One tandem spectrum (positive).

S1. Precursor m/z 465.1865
top (50-100%): 303.133 [C16H19N2O4+]
mid (5-20%): 285.123 [C16H17N2O3+], 303.050 [C15H11O7+], 465.193 [C22H29N2O9+ precursor]
low (0-5%): 447.174, 275.137, 429.164
Assignment: Likely formula C22H28N2O9 ([M+H]+, ion C22H29N2O9+). A better scan would help confirm this. Estimated probability 0.73. It comes off at 4.9 min.

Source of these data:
Source: Phoenix dactylifera
MS platform: Orbitrap Fusion
Study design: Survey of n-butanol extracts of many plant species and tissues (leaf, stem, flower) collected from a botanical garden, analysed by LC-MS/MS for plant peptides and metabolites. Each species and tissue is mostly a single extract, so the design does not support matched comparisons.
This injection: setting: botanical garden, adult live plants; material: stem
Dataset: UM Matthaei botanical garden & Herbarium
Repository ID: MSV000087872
